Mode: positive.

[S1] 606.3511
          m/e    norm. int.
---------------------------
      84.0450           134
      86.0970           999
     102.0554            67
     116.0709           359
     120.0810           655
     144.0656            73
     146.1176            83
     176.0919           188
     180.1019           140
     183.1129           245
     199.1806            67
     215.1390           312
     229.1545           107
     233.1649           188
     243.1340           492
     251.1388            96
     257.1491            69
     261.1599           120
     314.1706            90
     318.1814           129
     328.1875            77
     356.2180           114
Likely formula C30H47N5O8 ([M+H]+, ion C30H48N5O8+). This scan alone may not settle the call. Confidence 0.84. tR 6.4 min.
Assigned peaks: m/z 356.2180 C17H30N3O5+ | m/z 328.1875 C15H26N3O5+ | m/z 318.1814 C17H24N3O3+ | m/z 314.1706 C14H24N3O5+ | m/z 261.1599 C15H21N2O2+ | m/z 257.1491 C12H21N2O4+ | m/z 251.1388 C13H19N2O3+ | m/z 243.1340 C11H19N2O4+ | m/z 233.1649 C14H21N2O+ | m/z 229.1545 C11H21N2O3+ | m/z 215.1390 C10H19N2O3+ | m/z 199.1806 C11H23N2O+ | m/z 183.1129 C9H15N2O2+ | m/z 180.1019 C10H14NO2+ | m/z 176.0919 C7H14NO4+ | m/z 146.1176 C7H16NO2+ | m/z 144.0656 C6H10NO3+ | m/z 116.0709 C5H10NO2+ | m/z 102.0554 C4H8NO2+ | m/z 86.0970 C5H12N+ | m/z 84.0450 C4H6NO+

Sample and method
Source given for the study: Lingulodinium
Instrument: Q Exactive
Preparation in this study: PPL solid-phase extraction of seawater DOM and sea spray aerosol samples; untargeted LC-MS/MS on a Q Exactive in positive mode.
Study design: Environmental metabolomics of seawater dissolved organic matter and sea spray aerosol collected during a spring dinoflagellate red tide at a coastal pier. Samples were taken on successive days to follow changes over the bloom.
Sample metadata: method: positive mode; material: seawater dissolved organic matter (PPL extracted); setting: coastal pier, red tide bloom
Data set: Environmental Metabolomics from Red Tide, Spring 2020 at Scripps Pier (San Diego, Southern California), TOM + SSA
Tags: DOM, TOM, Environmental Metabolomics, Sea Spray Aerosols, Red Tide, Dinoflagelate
